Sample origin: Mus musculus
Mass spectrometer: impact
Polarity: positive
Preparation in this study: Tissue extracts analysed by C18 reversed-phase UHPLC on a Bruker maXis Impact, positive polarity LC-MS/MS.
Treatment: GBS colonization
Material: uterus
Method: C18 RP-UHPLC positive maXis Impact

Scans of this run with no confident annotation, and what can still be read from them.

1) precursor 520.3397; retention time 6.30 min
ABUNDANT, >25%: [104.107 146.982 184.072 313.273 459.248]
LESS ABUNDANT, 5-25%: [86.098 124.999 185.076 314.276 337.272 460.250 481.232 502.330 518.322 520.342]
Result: Tentatively the lipid LPC 18:2 (C26H50NO7P, [M+H]+).
Peak assignments: 520.342 C26H51NO7P+ precursor; 502.330 C26H49NO6P+; 337.272 C21H37O3+; 313.273 C19H37O3+; 184.072 C5H15NO4P+; 124.999 C2H6O4P+; 104.107 C5H14NO+

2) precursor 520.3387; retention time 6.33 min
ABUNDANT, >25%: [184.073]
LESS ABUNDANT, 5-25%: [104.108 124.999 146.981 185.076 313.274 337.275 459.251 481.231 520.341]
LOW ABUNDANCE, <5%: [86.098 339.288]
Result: Tentatively the lipid LPC 18:2 (C26H50NO7P, [M+H]+).
Peak assignments: 520.341 C26H51NO7P+ precursor; 339.288 C21H39O3+; 337.275 C21H37O3+; 313.274 C19H37O3+; 184.073 C5H15NO4P+; 124.999 C2H6O4P+; 104.108 C5H14NO+

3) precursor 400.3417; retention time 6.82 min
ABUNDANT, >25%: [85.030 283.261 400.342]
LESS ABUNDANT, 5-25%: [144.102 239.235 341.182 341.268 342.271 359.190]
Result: The ion is C23H46NO4+. A better scan would help confirm this.

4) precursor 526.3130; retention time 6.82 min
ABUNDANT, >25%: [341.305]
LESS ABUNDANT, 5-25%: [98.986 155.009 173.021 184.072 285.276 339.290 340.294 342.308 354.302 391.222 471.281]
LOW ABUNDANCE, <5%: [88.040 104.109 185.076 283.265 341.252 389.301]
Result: Tentatively the lipid LPS 18:0 (C24H48NO9P, [M+H]+).
Peak assignments: 391.222 C19H36O6P+; 354.302 C21H40NO3+; 341.305 C21H41O3+; 339.290 C21H39O3+; 283.265 C18H35O2+; 184.072 C5H15NO4P+; 173.021 C3H10O6P+; 155.009 C3H8O5P+; 88.040 C3H6NO2+

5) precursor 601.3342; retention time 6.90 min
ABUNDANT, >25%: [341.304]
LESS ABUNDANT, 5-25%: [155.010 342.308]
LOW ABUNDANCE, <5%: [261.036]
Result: Probably LPI 18:0, C27H53O12P, as [M+H]+.
Peak assignments: 341.304 C21H41O3+; 261.036 C6H14O9P+; 155.010 C3H8O5P+

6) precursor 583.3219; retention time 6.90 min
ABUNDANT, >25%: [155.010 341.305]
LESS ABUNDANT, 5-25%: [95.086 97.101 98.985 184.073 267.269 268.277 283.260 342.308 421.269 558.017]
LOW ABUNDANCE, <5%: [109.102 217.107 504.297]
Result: Probably LPI 18:0, C27H53O12P, as [M+H-H2O]+.
Peak assignments: 421.269 C21H42O6P+; 341.305 C21H41O3+; 267.269 C18H35O+; 217.107 C10H17O5+; 155.010 C3H8O5P+; 109.102 C8H13+; 98.985 H4O4P+; 97.101 C7H13+; 95.086 C7H11+

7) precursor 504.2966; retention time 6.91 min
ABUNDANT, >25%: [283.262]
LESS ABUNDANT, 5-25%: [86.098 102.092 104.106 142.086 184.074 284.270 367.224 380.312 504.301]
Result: Fragments with one fitting formula: 104.106 C5H14NO+, 102.092 C5H12NO+.

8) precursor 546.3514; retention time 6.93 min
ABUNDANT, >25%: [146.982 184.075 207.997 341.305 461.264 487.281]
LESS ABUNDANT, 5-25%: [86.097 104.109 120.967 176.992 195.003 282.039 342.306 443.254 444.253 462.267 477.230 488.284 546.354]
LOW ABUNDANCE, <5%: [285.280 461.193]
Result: Probably LPC 18:0, C26H54NO7P, as [M+Na]+.
Peak assignments: 546.354 C26H54NNaO7P+ precursor; 487.281 C23H45NaO7P+; 461.264 C21H43NaO7P+; 443.254 C21H41NaO6P+; 341.305 C21H41O3+; 285.280 C18H37O2+; 207.997 C3H8NNaO6P+; 195.003 C3H9NaO6P+; 184.075 C12H10NO+; 176.992 C3H7NaO5P+; 146.982 C2H5NaO4P+; 120.967 C2H2O4P+; 86.097 C5H12N+

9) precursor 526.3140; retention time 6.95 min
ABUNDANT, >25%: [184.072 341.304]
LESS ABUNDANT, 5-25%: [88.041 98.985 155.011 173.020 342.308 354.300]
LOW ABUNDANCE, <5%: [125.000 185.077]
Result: Tentatively the lipid LPS 18:0 (C24H48NO9P, [M+H]+).
Peak assignments: 354.300 C21H40NO3+; 341.304 C21H41O3+; 184.072 C5H15NO4P+; 173.020 C3H10O6P+; 155.011 C3H8O5P+; 125.000 C2H6O4P+; 98.985 H4O4P+

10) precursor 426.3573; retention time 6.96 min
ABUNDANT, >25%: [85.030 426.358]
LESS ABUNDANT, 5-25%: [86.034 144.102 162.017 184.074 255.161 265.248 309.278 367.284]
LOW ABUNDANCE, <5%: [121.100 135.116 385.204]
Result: The ion is C25H48NO4+.

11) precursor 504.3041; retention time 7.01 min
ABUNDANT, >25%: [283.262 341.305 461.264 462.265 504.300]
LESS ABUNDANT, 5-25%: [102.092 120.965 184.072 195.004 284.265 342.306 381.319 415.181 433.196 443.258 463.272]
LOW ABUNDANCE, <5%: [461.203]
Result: Tentatively the lipid LPE 18:0 (C23H48NO7P, [M+Na]+). A better scan would help confirm this.
Peak assignments: 504.300 C23H48NNaO7P+ precursor; 461.264 C21H43NaO7P+; 341.305 C21H41O3+; 283.262 C18H35O2+; 102.092 C5H12NO+

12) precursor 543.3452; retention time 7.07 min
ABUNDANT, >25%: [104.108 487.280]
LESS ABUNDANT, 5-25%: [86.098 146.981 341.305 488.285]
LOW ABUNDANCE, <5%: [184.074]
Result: Tentatively the lipid LPS 18:0 (C24H48NO9P, [M+NH4]+). This ion alone may not settle the call.
Peak assignments: 487.280 C20H44N2O9P+; 104.108 C5H14NO+

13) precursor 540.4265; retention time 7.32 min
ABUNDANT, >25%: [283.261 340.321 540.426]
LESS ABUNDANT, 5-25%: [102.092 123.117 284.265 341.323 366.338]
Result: C31H58NO6+; most likely C31H57NO6 as [M+H]+. No structure assigned. Class: Fatty Acyls.
Ranked candidates for C31H57NO6 [M+H]+: CCCCCCCCCCCCCCCC(=O)OCCN1C(C)(C)CC(OC(=O)CCC(=O)O)CC1(C)C (in silico), p=0.23; not listed, p=0.77
Peak assignments: 540.426 C31H58NO6+ precursor; 366.338 C23H44NO2+; 340.321 C21H42NO2+; 283.261 C18H35O2+; 123.117 C9H15+; 102.092 C5H12NO+

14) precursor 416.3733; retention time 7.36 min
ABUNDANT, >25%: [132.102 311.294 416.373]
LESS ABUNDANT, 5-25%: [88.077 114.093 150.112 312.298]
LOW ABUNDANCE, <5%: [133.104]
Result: [M+H]+ of C24H49NO4; a weak lead is CCCCCCCCCCCCCCCCCC(=O)OCCN(CCO)CCO or something close to it. Class: Fatty Acyls.
Ranked candidates for C24H49NO4 [M+H]+: CCCCCCCCCCCCCCCCCC(=O)OCCN(CCO)CCO, p=0.63; not listed, p=0.37
Peak assignments: 416.373 C24H50NO4+ precursor; 311.294 C20H39O2+; 150.112 C6H16NO3+; 132.102 C6H14NO2+

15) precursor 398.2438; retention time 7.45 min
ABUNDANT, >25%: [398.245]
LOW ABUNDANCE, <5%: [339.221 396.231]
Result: The ion is C26H33NNaO+. This ion alone may not settle the call.

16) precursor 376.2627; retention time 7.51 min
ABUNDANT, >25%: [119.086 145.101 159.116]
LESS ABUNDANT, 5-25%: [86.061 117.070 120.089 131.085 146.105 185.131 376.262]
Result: Ion formula probably C26H34NO+.
Peak assignments: 376.262 C26H34NO+ precursor; 185.131 C14H17+; 159.116 C12H15+; 145.101 C11H13+; 131.085 C10H11+; 119.086 C9H11+; 117.070 C9H9+; 86.061 C4H8NO+
